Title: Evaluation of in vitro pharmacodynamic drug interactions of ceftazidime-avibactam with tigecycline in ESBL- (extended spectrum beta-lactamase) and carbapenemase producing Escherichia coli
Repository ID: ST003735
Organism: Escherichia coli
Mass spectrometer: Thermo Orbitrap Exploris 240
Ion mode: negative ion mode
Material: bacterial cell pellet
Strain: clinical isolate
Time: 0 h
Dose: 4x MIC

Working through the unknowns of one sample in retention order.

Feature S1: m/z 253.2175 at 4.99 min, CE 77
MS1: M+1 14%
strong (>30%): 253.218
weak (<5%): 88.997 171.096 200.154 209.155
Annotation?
Likely formula C16H30O2 ([M-H]-, ion C16H29O2-).

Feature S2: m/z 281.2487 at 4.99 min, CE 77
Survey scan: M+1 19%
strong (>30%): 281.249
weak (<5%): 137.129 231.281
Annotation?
The ion is C18H33O2-. A better scan would help confirm this.

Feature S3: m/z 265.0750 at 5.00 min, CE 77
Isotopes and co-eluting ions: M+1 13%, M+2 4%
strong (>30%): 59.014 [C2H3O2-]
medium (5-30%): 53.895 60.948 96.961 [HO4S-]
What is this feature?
Likely formula C10H18O6S ([M-H]-, ion C10H17O6S-). A better scan would help confirm this. Confidence 0.72.

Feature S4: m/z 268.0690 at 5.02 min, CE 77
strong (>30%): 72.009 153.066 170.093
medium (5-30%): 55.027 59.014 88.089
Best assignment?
Precursor loses H3PO4 to 170.093.

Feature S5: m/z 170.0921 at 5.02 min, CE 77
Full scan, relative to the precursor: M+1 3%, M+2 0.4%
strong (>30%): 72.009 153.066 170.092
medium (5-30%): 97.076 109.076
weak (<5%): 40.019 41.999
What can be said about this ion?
Precursor loses NH3 to 153.066.

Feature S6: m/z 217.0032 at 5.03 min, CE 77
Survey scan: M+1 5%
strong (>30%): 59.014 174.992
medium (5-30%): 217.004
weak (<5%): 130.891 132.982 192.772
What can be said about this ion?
Precursor loses C2H2O to 174.992.

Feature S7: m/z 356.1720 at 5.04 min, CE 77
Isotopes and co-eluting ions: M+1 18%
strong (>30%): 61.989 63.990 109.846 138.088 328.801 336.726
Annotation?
Tentative composition C17H26NO7-. A better scan would help confirm this. Much of the strong signal is not assigned to this ion.

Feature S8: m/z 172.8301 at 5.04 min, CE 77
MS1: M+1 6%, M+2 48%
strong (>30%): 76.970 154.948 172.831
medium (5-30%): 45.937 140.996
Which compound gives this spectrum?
Likely inorganic or metal-containing ion. Confidence 0.80.
